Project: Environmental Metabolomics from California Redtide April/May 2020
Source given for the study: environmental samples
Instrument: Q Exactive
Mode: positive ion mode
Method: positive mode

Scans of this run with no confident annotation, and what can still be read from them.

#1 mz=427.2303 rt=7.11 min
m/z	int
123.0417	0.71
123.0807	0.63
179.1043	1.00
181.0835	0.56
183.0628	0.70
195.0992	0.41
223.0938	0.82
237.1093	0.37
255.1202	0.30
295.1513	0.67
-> Unassigned.

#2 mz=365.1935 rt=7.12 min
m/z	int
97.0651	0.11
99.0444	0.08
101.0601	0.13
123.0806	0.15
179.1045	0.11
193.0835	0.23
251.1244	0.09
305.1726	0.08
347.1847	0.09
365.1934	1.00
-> Tentative composition C18H30NaO6+.
Annotated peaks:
- 365.1934 precursor
- 347.1847 C18H28NaO5+ (loss of H2O)
- 305.1726 C16H26NaO4+ (loss of C2H4O2)
- 193.0835 C9H14NaO3+
- 179.1045 C9H16NaO2+
- 101.0601 C5H9O2+
- 99.0444 C5H7O2+
- 97.0651 C6H9O+

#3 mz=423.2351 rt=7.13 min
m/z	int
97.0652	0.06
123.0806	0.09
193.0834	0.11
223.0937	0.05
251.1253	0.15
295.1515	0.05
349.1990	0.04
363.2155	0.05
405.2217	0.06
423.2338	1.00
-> Ion C21H36NaO7+, likely [M+Na]+ of C21H36O7; structure open.
Annotated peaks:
- 423.2338 precursor
- 363.2155 C19H32NaO5+ (loss of C2H4O2)
- 349.1990 C18H30NaO5+ (loss of C3H6O2)
- 295.1515 C14H24NaO5+
- 251.1253 C12H20NaO4+
- 223.0937 C10H16NaO4+
- 193.0834 C9H14NaO3+
- 97.0652 C6H9O+

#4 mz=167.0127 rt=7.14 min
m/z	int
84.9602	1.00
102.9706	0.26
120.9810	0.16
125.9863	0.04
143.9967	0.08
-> Likely inorganic or metal-containing ion.

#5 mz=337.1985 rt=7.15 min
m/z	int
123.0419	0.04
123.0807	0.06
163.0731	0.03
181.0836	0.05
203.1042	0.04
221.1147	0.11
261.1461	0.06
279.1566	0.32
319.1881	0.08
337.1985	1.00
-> Precursor loses H2O to 319.1881. Formula candidates: C17H30NaO5+ 0.13.

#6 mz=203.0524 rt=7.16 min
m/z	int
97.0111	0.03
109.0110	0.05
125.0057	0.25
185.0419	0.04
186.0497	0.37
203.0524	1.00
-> [M+H]+ of C12H10OS; best candidate, uncertain: Diphenylsulfoxide, [O-][S+](c1ccccc1)c1ccccc1.
Annotated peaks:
- 203.0524 precursor
- 186.0497 C12H10S+•
- 185.0419 C12H9S+ (loss of H2O)
- 125.0057 C6H5OS+ (loss of C6H6)
- 109.0110 C6H5S+ (loss of C6H6O)
- 97.0111 C5H5S+
Structure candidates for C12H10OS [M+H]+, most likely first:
- Diphenylsulfoxide, [O-][S+](c1ccccc1)c1ccccc1 66%
- something else 34%

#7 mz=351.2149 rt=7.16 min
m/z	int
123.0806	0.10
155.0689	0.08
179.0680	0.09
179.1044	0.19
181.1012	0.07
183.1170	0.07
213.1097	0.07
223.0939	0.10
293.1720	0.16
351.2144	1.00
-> No annotation.

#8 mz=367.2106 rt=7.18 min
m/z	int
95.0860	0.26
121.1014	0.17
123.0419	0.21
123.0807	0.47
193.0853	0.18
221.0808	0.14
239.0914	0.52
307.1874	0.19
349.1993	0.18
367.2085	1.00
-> Formula candidates: C20H31O6+ 0.60. Assuming C20H31O6+: fragments: 239.0914 C12H15O5+, 221.0808 C12H13O4+, 95.0860 C7H11+.

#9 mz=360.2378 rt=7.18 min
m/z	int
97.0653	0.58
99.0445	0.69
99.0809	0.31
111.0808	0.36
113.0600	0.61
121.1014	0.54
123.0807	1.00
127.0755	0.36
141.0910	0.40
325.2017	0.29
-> Ion C18H34NO6+, likely [M+NH4]+ of C18H30O6; structure open.
Annotated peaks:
- 325.2017 C18H29O5+ (loss of H2O + NH3)
- 141.0910 C8H13O2+
- 127.0755 C7H11O2+
- 113.0600 C6H9O2+
- 111.0808 C7H11O+
- 99.0809 C6H11O+
- 99.0445 C5H7O2+
- 97.0653 C6H9O+

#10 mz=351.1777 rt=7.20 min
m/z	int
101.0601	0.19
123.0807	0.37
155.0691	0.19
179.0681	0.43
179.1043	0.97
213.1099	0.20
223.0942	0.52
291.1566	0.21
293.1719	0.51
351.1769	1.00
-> Ion C17H28NaO6+, likely [M+Na]+ of C17H28O6; structure open.
Annotated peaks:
- 351.1769 precursor
- 291.1566 C15H24NaO4+ (loss of C2H4O2)
- 223.0942 C10H16NaO4+
- 213.1099 C9H18NaO4+
- 179.1043 C9H16NaO2+
- 179.0681 C8H12NaO3+
- 155.0691 C6H12NaO3+
- 101.0601 C5H9O2+

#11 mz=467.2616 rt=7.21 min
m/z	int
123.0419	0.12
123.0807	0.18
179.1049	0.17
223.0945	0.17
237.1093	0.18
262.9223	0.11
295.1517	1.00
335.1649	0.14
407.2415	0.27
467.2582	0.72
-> Precursor loses C2H4O2 to 407.2415.

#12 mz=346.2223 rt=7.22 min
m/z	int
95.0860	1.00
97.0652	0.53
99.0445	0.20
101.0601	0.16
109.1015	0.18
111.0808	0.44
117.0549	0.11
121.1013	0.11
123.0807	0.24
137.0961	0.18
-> Ion C17H32NO6+, likely [M+NH4]+ of C17H28O6; structure open.
Annotated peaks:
- 117.0549 C5H9O3+
- 111.0808 C7H11O+
- 109.1015 C8H13+
- 101.0601 C5H9O2+
- 99.0445 C5H7O2+
- 97.0652 C6H9O+
- 95.0860 C7H11+

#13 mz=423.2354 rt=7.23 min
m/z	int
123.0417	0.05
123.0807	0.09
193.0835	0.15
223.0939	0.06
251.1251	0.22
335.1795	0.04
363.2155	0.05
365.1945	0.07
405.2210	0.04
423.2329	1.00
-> Precursor loses C2H4O2 to 363.2155.

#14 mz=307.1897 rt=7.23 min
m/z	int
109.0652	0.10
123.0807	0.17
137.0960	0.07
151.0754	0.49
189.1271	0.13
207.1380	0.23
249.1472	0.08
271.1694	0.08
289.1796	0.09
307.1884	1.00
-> Precursor loses H2O to 289.1796, 2 H2O to 271.1694. Formula candidates: C18H27O4+ 0.89. Assuming C18H27O4+: fragment formulas: 289.1796 C18H25O3+, 271.1694 C18H23O2+, 207.1380 C13H19O2+, 189.1271 C13H17O+, 151.0754 C9H11O2+, 109.0652 C7H9O+. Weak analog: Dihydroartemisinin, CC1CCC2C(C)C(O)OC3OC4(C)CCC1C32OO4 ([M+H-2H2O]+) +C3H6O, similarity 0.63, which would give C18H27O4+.

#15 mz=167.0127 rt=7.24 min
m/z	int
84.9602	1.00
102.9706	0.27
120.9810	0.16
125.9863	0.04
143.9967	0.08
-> Likely inorganic or metal-containing ion.

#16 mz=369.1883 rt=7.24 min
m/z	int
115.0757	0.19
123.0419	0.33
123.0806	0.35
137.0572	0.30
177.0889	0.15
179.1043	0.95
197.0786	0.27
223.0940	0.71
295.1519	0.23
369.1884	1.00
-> Ion C17H30NaO7+, likely [M+Na]+ of C17H30O7; structure open.
Annotated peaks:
- 369.1884 precursor
- 295.1519 C14H24NaO5+ (loss of C3H6O2)
- 223.0940 C10H16NaO4+
- 197.0786 C8H14NaO4+
- 179.1043 C9H16NaO2+
- 177.0889 C9H14NaO2+
- 137.0572 C6H10NaO2+
- 123.0419 C5H8NaO2+
- 115.0757 C6H11O2+

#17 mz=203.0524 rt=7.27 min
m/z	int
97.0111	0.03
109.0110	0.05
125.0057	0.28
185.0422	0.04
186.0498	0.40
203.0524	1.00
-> [M+H]+ of C12H10OS; best candidate, uncertain: Diphenylsulfoxide, [O-][S+](c1ccccc1)c1ccccc1.
Annotated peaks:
- 203.0524 precursor
- 186.0498 C12H10S+•
- 185.0422 C12H9S+ (loss of H2O)
- 125.0057 C6H5OS+ (loss of C6H6)
- 109.0110 C6H5S+ (loss of C6H6O)
- 97.0111 C5H5S+
Structure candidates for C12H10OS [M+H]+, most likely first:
- Diphenylsulfoxide, [O-][S+](c1ccccc1)c1ccccc1 65%
- something else 35%

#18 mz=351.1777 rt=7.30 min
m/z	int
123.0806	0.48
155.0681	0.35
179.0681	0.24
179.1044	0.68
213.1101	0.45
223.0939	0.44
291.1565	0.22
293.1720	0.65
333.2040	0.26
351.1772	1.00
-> Ion C17H28NaO6+, likely [M+Na]+ of C17H28O6; structure open.
Annotated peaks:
- 351.1772 precursor
- 293.1720 C15H26NaO4+ (loss of C2H2O2)
- 291.1565 C15H24NaO4+ (loss of C2H4O2)
- 223.0939 C10H16NaO4+
- 213.1101 C9H18NaO4+
- 179.1044 C9H16NaO2+
- 179.0681 C8H12NaO3+
- 155.0681 C6H12NaO3+

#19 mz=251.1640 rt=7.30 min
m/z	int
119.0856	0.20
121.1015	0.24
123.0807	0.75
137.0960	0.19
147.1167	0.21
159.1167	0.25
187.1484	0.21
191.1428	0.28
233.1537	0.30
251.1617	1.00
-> Precursor loses H2O to 233.1537, C2H4O2 to 191.1428, CH2O2 + H2O to 187.1484. Fragments with one fitting formula: 159.1167 C12H15+, 147.1167 C11H15+, 119.0856 C9H11+.

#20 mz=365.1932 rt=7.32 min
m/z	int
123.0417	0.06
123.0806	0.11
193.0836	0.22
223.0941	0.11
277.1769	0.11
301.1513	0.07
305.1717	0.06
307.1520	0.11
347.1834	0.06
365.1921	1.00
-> Tentative composition C18H30NaO6+.
Annotated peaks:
- 365.1921 precursor
- 347.1834 C18H28NaO5+ (loss of H2O)
- 307.1520 C15H24NaO5+ (loss of C3H6O)
- 223.0941 C10H16NaO4+
- 193.0836 C9H14NaO3+
- 123.0417 C5H8NaO2+

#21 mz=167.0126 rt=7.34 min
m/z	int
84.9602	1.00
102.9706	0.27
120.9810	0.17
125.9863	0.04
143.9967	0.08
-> Likely inorganic or metal-containing ion.

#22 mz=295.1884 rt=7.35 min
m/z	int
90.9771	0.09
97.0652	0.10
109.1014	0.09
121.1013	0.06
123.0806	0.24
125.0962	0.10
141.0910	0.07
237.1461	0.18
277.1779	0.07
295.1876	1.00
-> Precursor loses H2O to 277.1779. Fragments with one fitting formula: 141.0910 C8H13O2+, 125.0962 C8H13O+, 109.1014 C8H13+, 97.0652 C6H9O+.

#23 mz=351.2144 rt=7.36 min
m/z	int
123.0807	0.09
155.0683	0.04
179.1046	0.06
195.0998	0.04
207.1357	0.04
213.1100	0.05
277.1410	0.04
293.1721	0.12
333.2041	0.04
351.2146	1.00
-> Tentative composition C18H32NaO5+. The call may need more than this one scan.
Annotated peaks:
- 351.2146 precursor
- 333.2041 C18H30NaO4+ (loss of H2O)
- 293.1721 C15H26NaO4+ (loss of C3H6O)
- 277.1410 C14H22NaO4+ (loss of C4H10O)
- 213.1100 C9H18NaO4+
- 207.1357 C11H20NaO2+
- 195.0998 C9H16NaO3+
- 179.1046 C9H16NaO2+
- 155.0683 C6H12NaO3+

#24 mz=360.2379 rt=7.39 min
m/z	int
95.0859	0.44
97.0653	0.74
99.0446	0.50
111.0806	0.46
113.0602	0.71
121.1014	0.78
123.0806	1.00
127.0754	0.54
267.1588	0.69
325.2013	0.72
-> Ion C18H34NO6+, likely [M+NH4]+ of C18H30O6; structure open.
Annotated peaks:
- 325.2013 C18H29O5+ (loss of H2O + NH3)
- 267.1588 C15H23O4+ (loss of C3H11NO2)
- 127.0754 C7H11O2+
- 113.0602 C6H9O2+
- 111.0806 C7H11O+
- 99.0446 C5H7O2+
- 97.0653 C6H9O+
- 95.0859 C7H11+

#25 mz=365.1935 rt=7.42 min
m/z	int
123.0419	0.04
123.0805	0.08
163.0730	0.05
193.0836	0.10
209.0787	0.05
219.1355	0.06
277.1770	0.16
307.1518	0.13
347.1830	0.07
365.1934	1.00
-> Tentative composition C18H30NaO6+.
Annotated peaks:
- 365.1934 precursor
- 347.1830 C18H28NaO5+ (loss of H2O)
- 307.1518 C15H24NaO5+ (loss of C3H6O)
- 219.1355 C12H20NaO2+
- 209.0787 C9H14NaO4+
- 193.0836 C9H14NaO3+
- 163.0730 C8H12NaO2+
- 123.0419 C5H8NaO2+

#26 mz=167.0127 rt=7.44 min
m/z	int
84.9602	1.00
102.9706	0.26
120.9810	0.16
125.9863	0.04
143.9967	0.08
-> Likely inorganic or metal-containing ion.

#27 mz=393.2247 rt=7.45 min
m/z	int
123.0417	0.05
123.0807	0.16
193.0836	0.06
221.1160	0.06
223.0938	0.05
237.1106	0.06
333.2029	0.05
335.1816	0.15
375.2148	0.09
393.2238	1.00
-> Ion C20H34NaO6+, likely [M+Na]+ of C20H34O6; structure open.
Annotated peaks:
- 393.2238 precursor
- 375.2148 C20H32NaO5+ (loss of H2O)
- 237.1106 C11H18NaO4+
- 223.0938 C10H16NaO4+
- 221.1160 C11H18NaO3+
- 193.0836 C9H14NaO3+
- 123.0417 C5H8NaO2+

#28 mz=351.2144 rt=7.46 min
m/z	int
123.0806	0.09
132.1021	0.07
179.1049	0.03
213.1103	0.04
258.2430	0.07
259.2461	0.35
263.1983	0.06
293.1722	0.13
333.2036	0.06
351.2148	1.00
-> Precursor loses H2O to 333.2036. Fragments with one fitting formula: 132.1021 C6H14NO2+.

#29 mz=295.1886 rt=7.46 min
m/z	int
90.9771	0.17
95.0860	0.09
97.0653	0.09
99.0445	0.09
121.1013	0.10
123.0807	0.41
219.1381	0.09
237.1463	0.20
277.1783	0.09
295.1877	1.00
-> Precursor loses H2O to 277.1783. Fragments with one fitting formula: 99.0445 C5H7O2+, 97.0653 C6H9O+, 95.0860 C7H11+.

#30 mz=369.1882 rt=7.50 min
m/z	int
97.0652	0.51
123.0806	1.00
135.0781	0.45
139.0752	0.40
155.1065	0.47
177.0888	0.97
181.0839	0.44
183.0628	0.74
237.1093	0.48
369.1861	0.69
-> Fragments with one fitting formula: 97.0652 C6H9O+. Formula candidates: C17H30NaO7+ 0.21.
